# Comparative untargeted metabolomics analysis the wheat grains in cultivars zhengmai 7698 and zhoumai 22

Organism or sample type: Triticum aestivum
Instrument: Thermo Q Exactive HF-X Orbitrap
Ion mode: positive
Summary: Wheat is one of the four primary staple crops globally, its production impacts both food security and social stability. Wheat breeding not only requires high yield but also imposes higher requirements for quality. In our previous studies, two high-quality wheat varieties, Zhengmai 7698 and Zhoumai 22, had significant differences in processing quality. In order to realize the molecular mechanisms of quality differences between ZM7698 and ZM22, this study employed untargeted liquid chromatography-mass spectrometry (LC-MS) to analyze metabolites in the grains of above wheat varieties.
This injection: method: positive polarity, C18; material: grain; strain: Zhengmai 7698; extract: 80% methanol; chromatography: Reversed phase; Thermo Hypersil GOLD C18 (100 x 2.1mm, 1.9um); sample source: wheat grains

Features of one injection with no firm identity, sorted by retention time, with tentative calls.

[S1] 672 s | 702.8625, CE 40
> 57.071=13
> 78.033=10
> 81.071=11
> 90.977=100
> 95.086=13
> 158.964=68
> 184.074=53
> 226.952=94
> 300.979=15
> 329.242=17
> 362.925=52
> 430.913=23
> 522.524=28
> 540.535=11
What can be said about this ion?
Fragments with one fitting formula: 95.086 C7H11+, 81.071 C6H9+, 57.071 C4H9+. The spectrum may be mixed.

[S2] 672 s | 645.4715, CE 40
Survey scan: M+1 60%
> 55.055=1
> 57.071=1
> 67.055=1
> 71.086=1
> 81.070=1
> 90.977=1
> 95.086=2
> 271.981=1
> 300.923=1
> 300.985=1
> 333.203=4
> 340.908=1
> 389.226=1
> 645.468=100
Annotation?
Fragments with one fitting formula: 95.086 C7H11+, 81.070 C6H9+, 71.086 C5H11+, 67.055 C5H7+, 57.071 C4H9+, 55.055 C4H7+.

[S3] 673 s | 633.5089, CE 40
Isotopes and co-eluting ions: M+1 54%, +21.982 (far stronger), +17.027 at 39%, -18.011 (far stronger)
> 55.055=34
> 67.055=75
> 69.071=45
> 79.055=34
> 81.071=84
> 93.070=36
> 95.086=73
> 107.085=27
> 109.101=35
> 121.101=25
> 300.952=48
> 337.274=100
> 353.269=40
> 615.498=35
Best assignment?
Ion formula probably C39H69O6+.
Assigned peaks: 615.498 = C39H67O5+ | 353.269 = C21H37O4+ | 337.274 = C21H37O3+ | 121.101 = C9H13+ | 109.101 = C8H13+ | 107.085 = C8H11+ | 95.086 = C7H11+ | 93.070 = C7H9+ | 81.071 = C6H9+ | 79.055 = C6H7+ | 69.071 = C5H9+ | 67.055 = C5H7+ | 55.055 = C4H7+

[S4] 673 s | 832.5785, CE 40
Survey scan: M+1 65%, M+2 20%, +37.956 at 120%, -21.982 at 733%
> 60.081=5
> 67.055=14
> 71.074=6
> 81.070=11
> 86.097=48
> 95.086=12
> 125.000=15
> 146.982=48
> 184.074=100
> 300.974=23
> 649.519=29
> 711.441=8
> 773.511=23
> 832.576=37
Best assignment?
Ion formula probably C46H84NNaO8P+. Likely class: Glycerophospholipids. (p = 0.57).
Assigned peaks: 832.576 = C46H84NNaO8P+ precursor | 773.511 = C43H75NaO8P+ | 146.982 = C2H5NaO4P+ | 95.086 = C7H11+ | 86.097 = C5H12N+ | 81.070 = C6H9+ | 67.055 = C5H7+ | 60.081 = C3H10N+

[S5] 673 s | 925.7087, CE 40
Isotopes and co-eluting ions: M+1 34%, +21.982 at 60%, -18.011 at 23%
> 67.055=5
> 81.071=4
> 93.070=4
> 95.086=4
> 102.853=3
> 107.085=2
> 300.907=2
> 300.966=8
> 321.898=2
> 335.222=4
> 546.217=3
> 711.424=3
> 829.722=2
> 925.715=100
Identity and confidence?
Fragments with one fitting formula: 107.085 C8H11+, 95.086 C7H11+, 93.070 C7H9+, 81.071 C6H9+, 67.055 C5H7+.

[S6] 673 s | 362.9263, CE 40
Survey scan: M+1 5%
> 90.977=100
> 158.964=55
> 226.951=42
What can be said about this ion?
Likely inorganic or metal-containing ion. (p = 0.80)

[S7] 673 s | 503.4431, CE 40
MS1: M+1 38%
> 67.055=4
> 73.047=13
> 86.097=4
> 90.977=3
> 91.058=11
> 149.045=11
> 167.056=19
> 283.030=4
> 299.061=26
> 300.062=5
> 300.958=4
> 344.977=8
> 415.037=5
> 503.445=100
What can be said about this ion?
Likely siloxane background ion. (p = 0.95)

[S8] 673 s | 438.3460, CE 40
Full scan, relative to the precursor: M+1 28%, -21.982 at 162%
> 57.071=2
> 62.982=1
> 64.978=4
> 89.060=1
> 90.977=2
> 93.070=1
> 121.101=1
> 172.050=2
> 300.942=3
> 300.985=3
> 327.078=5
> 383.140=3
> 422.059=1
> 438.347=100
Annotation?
Fragments with one fitting formula: 121.101 C9H13+, 93.070 C7H9+, 89.060 C4H9O2+, 57.071 C4H9+. Commonly read as 89.060 (polyethylene glycol unit), though other structures fit.

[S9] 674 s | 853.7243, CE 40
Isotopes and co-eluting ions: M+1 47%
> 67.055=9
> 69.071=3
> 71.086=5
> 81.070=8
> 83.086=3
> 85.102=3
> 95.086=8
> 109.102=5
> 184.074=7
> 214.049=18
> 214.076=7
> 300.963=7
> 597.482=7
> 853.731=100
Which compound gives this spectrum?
Fragments with one fitting formula: 109.102 C8H13+, 95.086 C7H11+, 85.102 C6H13+, 83.086 C6H11+, 81.070 C6H9+, 71.086 C5H11+, 69.071 C5H9+, 67.055 C5H7+.

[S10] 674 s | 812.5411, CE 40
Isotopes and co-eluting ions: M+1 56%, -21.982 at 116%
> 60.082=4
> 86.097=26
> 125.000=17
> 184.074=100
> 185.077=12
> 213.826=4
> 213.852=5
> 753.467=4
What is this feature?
Ion C44H79NO10P+, likely [M+H]+ of C44H78NO10P; structure open. Likely class: Glycerophospholipids. (p = 0.72).
Assigned peaks: 184.074 = C5H15NO4P+ | 125.000 = C2H6O4P+ | 86.097 = C5H12N+ | 60.082 = C3H10N+

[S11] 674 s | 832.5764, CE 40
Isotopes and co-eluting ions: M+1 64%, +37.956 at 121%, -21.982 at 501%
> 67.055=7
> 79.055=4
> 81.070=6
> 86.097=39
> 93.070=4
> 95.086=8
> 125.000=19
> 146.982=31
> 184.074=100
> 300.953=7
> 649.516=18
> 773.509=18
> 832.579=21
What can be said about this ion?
Fragments with one fitting formula: 95.086 C7H11+, 86.097 C5H12N+, 81.070 C6H9+, 67.055 C5H7+.

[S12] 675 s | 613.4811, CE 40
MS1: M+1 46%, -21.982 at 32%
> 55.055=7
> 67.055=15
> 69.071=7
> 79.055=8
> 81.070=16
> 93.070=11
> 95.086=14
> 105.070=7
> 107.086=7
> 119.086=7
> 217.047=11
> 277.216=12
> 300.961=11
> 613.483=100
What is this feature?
Ion C39H65O5+, likely [M+H]+ of C39H64O5; structure open. Likely class: Glycerolipids. This scan alone may not settle the call. (p = 0.91).
Assigned peaks: 613.483 = C39H65O5+ precursor | 277.216 = C18H29O2+ | 119.086 = C9H11+ | 107.086 = C8H11+ | 105.070 = C8H9+ | 95.086 = C7H11+ | 93.070 = C7H9+ | 81.070 = C6H9+ | 79.055 = C6H7+ | 69.071 = C5H9+ | 67.055 = C5H7+ | 55.055 = C4H7+

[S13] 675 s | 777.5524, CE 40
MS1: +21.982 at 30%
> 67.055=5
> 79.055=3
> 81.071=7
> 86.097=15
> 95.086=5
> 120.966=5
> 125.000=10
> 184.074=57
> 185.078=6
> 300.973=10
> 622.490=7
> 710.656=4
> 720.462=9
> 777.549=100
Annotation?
Fragments with one fitting formula: 95.086 C7H11+, 86.097 C5H12N+, 81.071 C6H9+, 67.055 C5H7+.

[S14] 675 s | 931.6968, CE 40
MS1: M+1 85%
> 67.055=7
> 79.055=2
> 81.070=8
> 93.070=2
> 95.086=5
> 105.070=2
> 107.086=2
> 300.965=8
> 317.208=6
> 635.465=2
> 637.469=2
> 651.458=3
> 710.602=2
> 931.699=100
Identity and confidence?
Fragments with one fitting formula: 107.086 C8H11+, 105.070 C8H9+, 95.086 C7H11+, 93.070 C7H9+, 81.070 C6H9+, 79.055 C6H7+, 67.055 C5H7+.

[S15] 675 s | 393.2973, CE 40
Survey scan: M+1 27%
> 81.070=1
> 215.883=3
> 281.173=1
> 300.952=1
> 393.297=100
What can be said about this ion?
Ion formula probably C22H42NaO4+.

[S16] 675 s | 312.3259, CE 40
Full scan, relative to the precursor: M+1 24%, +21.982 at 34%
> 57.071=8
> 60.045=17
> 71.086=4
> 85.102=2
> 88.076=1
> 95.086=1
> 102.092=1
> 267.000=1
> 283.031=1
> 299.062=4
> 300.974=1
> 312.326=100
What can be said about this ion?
Tentatively N-octadecylacetamide, CCCCCCCCCCCCCCCCCCNC(C)=O or a related isomer (C20H41NO, [M+H]+). (p = 0.66).
Candidates for C20H41NO [M+H]+, with the chance of each: N-octadecylacetamide, CCCCCCCCCCCCCCCCCCNC(C)=O 0.66 | something else 0.34
Assigned peaks: 312.326 = C20H42NO+ precursor | 102.092 = C5H12NO+ | 95.086 = C7H11+ | 88.076 = C4H10NO+ | 85.102 = C6H13+ | 71.086 = C5H11+ | 60.045 = C2H6NO+ | 57.071 = C4H9+

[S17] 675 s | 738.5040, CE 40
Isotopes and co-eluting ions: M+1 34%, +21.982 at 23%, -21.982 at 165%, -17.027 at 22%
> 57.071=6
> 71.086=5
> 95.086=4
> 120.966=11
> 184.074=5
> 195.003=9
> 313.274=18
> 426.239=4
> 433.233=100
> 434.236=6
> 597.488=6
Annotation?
Ion formula probably C39H74NNaO8P+. Likely class: Glycerophospholipids. (p = 0.80).
Assigned peaks: 433.233 = C19H39NaO7P+ | 426.239 = C20H38NNaO5P+ | 313.274 = C19H37O3+ | 195.003 = C3H9NaO6P+ | 95.086 = C7H11+ | 71.086 = C5H11+ | 57.071 = C4H9+

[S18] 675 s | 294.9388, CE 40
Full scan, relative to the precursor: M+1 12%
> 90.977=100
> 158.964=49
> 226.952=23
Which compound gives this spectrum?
Likely inorganic or metal-containing ion. (p = 0.80)

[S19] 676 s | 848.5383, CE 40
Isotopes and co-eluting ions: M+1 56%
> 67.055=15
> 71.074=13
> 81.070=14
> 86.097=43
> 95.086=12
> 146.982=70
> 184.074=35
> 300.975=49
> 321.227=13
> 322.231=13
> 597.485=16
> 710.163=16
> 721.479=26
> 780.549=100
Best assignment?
Ion formula C45H80NNaO10P+; adduct and structure open. This ion alone may not settle the call. (p = 0.93).
Assigned peaks: 721.479 = C39H71NaO8P+ | 321.227 = C16H33O6+ | 300.975 = C10H6O9P+ | 146.982 = C2H5NaO4P+ | 95.086 = C7H11+ | 86.097 = C5H12N+ | 81.070 = C6H9+ | 67.055 = C5H7+

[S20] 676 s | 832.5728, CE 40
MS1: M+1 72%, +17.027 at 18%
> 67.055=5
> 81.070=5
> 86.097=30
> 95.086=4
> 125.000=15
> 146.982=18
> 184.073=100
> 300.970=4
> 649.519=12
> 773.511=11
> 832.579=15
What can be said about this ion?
Ion formula probably C44H83NO11P+. (p = 0.72).
Candidates for C44H82NO11P [M+H]+, with the chance of each: p-isopgf2-pc, CCCCCCCCCCCCCCCC(=O)OCC(COP(=O)([O-])OCC[N+](C)(C)C)OC(=O)CCCC=CCC1C(O)CC(O)C1C=CC(O)CCCCC 0.10 | CCCCCCCCCCCCCCCC(=O)OC(COC(=O)CCCCCCC1C(O)CC(=O)C1C=CC(O)CCCCC)COP(=O)([O-])OCC[N+](C)(C)C 0.03 | something else 0.87
Assigned peaks: 832.579 = C44H83NO11P+ precursor | 184.073 = C5H15NO4P+ | 125.000 = C2H6O4P+ | 95.086 = C7H11+ | 86.097 = C5H12N+ | 81.070 = C6H9+ | 67.055 = C5H7+

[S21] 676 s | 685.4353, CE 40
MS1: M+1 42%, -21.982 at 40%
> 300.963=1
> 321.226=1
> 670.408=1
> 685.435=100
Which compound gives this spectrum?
Ion formula C42H63NaO4P+; adduct and structure open. This ion alone may not settle the call.

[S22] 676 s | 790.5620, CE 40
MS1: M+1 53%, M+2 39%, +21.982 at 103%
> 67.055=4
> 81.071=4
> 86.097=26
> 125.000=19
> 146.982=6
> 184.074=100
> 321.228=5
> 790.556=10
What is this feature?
Tentatively the lipid PC 34:2;O2 (C42H80NO10P, [M+H]+). (p = 0.62).
Assigned peaks: 790.556 = C42H81NO10P+ precursor | 321.228 = C16H33O6+ | 184.074 = C5H15NO4P+ | 125.000 = C2H6O4P+ | 86.097 = C5H12N+ | 81.071 = C6H9+ | 67.055 = C5H7+

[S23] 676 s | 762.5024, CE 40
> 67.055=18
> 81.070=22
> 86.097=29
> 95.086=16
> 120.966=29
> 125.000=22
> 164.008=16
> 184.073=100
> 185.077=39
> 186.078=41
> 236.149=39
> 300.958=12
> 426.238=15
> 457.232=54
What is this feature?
Ion formula probably C41H74NNaO8P+. (p = 0.57) The spectrum may be mixed.
Assigned peaks: 457.232 = C21H39NaO7P+ | 426.238 = C20H38NNaO5P+ | 236.149 = C10H22NO5+ | 164.008 = C2H8NNaO4P+ | 95.086 = C7H11+ | 86.097 = C5H12N+ | 81.070 = C6H9+ | 67.055 = C5H7+

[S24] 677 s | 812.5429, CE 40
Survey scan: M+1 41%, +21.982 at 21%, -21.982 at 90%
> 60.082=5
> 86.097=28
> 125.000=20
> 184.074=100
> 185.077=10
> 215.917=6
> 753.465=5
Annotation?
Ion C44H79NO10P+, likely [M+H]+ of C44H78NO10P; structure open. Likely class: Glycerophospholipids. (p = 0.72).
Assigned peaks: 184.074 = C5H15NO4P+ | 125.000 = C2H6O4P+ | 86.097 = C5H12N+ | 60.082 = C3H10N+

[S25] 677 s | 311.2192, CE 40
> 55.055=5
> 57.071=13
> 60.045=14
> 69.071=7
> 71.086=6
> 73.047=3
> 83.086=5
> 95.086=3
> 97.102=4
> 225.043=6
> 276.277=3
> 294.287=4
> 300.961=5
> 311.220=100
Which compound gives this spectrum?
Ion formula probably C16H32NaO4+. This scan alone may not settle the call. The spectrum may be mixed.

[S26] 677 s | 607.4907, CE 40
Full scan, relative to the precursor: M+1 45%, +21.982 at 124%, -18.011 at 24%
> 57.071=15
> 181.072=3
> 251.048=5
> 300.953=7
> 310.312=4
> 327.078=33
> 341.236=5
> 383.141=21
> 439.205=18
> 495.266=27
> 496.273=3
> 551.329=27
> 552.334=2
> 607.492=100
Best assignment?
Ion formula probably C37H67O6+. This ion alone may not settle the call.

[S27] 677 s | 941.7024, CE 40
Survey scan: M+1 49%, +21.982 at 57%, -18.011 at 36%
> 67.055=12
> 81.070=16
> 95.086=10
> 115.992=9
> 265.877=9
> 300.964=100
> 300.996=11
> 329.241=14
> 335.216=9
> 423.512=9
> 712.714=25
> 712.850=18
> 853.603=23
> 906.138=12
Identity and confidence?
Fragments with one fitting formula: 95.086 C7H11+, 81.070 C6H9+, 67.055 C5H7+.

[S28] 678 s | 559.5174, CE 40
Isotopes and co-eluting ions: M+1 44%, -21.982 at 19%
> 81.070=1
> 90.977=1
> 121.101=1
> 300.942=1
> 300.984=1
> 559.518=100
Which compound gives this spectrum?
Ion formula C34H68N2NaO2+; adduct and structure open. This ion alone may not settle the call.

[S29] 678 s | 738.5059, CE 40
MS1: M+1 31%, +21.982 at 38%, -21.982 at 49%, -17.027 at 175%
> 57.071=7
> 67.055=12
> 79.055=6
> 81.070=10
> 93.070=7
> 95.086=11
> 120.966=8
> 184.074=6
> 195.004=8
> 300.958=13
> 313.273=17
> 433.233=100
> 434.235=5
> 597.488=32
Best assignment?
Ion formula probably C39H74NNaO8P+. (p = 0.80).
Assigned peaks: 433.233 = C19H39NaO7P+ | 195.004 = C3H9NaO6P+ | 95.086 = C7H11+ | 93.070 = C7H9+ | 81.070 = C6H9+ | 79.055 = C6H7+ | 67.055 = C5H7+ | 57.071 = C4H9+
